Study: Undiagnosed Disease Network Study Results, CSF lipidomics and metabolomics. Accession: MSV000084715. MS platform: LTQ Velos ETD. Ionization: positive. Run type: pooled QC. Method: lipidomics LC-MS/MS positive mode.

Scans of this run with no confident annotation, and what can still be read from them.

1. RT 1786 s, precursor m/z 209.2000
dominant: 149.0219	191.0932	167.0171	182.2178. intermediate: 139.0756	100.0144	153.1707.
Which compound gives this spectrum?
Tentative composition C13H25N2+. A better scan would help confirm this. Some main peaks are unassigned, so the spectrum may be mixed.

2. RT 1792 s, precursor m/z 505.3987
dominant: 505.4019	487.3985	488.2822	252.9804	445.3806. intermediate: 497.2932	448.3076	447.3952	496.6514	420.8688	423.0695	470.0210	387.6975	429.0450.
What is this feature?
Tentative composition C30H53N2O4+. A better scan would help confirm this. Some main peaks are unassigned, so the spectrum may be mixed.

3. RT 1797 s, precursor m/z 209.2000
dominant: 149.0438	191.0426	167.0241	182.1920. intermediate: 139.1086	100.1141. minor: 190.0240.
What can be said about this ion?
Tentative composition C13H25N2+. A better scan would help confirm this. Some main peaks are unassigned, so the spectrum may be mixed.

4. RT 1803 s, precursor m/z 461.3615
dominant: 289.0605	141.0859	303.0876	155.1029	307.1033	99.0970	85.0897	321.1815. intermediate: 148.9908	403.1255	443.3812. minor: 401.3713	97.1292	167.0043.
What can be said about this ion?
Tentative composition C29H49O4+. Another ion of the same compound would help confirm this. Some main peaks are unassigned, so the spectrum may be mixed.

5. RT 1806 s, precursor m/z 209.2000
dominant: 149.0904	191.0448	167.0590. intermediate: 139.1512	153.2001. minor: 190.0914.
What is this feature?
Reads as siloxane background ion. A better scan would help confirm this. (p = 0.67)

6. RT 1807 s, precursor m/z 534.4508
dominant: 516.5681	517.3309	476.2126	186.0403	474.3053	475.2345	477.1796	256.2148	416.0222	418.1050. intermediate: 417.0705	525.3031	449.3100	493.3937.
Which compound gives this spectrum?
Tentative composition C33H60NO4+. A better scan would help confirm this. Some main peaks are unassigned, so the spectrum may be mixed.

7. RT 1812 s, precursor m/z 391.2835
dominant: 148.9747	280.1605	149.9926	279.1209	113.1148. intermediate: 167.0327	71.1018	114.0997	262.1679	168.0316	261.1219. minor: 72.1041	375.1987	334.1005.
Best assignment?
Tentative composition C24H39O4+. A better scan would help confirm this. Some main peaks are unassigned, so the spectrum may be mixed.

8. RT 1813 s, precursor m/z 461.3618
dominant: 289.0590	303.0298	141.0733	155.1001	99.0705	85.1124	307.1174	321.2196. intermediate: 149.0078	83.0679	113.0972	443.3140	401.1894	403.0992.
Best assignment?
Tentative composition C29H49O4+. Another ion of the same compound would help confirm this. Some main peaks are unassigned, so the spectrum may be mixed.

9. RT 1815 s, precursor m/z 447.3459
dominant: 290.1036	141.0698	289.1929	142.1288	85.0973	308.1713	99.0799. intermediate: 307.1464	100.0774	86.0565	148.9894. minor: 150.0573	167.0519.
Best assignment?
Tentative composition C28H47O4+. Some main peaks are unassigned, so the spectrum may be mixed.

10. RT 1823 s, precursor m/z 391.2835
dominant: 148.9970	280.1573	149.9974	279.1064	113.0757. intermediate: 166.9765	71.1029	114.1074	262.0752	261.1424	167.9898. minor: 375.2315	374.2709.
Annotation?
Ion formula C24H39O4+; adduct and structure open. A better scan would help confirm this. Some main peaks are unassigned, so the spectrum may be mixed.

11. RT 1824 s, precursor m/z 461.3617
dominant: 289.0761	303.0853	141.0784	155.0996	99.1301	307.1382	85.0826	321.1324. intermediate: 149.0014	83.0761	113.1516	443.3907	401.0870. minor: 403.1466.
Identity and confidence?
Tentative composition C29H49O4+. Another ion of the same compound would help confirm this. Some main peaks are unassigned, so the spectrum may be mixed.

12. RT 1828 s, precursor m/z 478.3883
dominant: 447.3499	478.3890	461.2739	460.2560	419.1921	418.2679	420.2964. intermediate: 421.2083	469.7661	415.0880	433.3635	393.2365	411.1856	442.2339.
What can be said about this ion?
Tentative composition C29H52NO4+. A better scan would help confirm this. Some main peaks are unassigned, so the spectrum may be mixed.

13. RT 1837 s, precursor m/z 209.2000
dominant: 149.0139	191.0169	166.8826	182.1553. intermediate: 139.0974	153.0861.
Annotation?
Tentative composition C13H25N2+. A better scan would help confirm this. Some main peaks are unassigned, so the spectrum may be mixed.

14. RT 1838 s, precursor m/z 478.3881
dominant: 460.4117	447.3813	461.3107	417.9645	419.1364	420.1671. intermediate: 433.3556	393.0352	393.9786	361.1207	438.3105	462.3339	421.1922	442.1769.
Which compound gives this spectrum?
Tentative composition C29H52NO4+. Some main peaks are unassigned, so the spectrum may be mixed.

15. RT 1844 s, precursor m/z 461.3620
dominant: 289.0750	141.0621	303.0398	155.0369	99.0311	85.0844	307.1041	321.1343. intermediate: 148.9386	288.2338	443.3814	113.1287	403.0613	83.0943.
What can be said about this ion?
Tentative composition C29H49O4+. Another ion of the same compound would help confirm this. Some main peaks are unassigned, so the spectrum may be mixed.

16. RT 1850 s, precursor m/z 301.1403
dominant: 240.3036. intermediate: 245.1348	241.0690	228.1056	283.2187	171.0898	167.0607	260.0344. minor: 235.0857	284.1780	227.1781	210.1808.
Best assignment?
Ion formula C16H22NaO4+; adduct and structure open. Another ion of the same compound would help confirm this.

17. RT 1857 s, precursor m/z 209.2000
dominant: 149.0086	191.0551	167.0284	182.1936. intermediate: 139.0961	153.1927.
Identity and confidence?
Tentative composition C13H25N2+. A better scan would help confirm this. Some main peaks are unassigned, so the spectrum may be mixed.

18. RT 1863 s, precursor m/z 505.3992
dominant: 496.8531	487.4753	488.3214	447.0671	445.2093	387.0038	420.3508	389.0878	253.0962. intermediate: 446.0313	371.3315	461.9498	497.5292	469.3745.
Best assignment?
Tentative composition C30H53N2O4+. A better scan would help confirm this. Some main peaks are unassigned, so the spectrum may be mixed.

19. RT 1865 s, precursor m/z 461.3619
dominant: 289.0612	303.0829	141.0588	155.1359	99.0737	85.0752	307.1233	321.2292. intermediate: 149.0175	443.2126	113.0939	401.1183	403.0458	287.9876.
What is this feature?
Tentative composition C29H49O4+. Another ion of the same compound would help confirm this. Some main peaks are unassigned, so the spectrum may be mixed.

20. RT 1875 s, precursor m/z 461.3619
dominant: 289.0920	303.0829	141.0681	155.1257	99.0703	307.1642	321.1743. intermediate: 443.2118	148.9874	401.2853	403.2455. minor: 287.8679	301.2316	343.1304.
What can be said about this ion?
Tentative composition C29H49O4+. Another ion of the same compound would help confirm this. Some main peaks are unassigned, so the spectrum may be mixed.

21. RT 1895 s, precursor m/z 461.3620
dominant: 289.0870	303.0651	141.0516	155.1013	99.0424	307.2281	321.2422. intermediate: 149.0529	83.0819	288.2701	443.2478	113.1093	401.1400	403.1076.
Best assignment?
Tentative composition C29H49O4+. Another ion of the same compound would help confirm this. Some main peaks are unassigned, so the spectrum may be mixed.

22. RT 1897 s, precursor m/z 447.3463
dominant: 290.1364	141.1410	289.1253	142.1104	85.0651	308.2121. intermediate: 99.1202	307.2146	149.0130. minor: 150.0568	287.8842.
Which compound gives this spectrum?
Tentative composition C28H47O4+. A better scan would help confirm this. Some main peaks are unassigned, so the spectrum may be mixed.

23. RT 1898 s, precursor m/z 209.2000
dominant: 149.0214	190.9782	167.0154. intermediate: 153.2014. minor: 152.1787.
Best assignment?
Tentative composition C13H25N2+. A better scan would help confirm this. Some main peaks are unassigned, so the spectrum may be mixed.

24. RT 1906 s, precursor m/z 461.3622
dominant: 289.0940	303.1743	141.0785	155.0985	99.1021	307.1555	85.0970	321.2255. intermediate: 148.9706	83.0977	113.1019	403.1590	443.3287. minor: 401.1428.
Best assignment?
Tentative composition C29H49O4+. Another ion of the same compound would help confirm this. Some main peaks are unassigned, so the spectrum may be mixed.

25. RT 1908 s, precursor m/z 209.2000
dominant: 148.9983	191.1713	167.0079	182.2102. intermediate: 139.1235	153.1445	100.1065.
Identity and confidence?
Tentative composition C13H25N2+. A better scan would help confirm this. Some main peaks are unassigned, so the spectrum may be mixed.

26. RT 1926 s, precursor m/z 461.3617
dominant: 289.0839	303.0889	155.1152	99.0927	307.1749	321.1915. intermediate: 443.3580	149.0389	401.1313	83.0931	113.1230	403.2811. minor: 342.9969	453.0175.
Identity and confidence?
Tentative composition C29H49O4+. Another ion of the same compound would help confirm this. Some main peaks are unassigned, so the spectrum may be mixed.

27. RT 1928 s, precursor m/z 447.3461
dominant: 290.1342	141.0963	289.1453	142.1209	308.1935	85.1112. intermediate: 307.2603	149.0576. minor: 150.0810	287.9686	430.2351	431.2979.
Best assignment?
Tentative composition C28H47O4+. A better scan would help confirm this. Some main peaks are unassigned, so the spectrum may be mixed.

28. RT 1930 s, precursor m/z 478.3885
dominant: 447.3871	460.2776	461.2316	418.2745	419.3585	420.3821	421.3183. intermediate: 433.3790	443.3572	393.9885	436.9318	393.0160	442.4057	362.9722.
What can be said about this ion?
Tentative composition C29H52NO4+. A better scan would help confirm this. Some main peaks are unassigned, so the spectrum may be mixed.

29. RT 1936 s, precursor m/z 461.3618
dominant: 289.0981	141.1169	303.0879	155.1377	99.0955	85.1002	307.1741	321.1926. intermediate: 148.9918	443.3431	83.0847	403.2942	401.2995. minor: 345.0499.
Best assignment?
Tentative composition C29H49O4+. Another ion of the same compound would help confirm this. Some main peaks are unassigned, so the spectrum may be mixed.
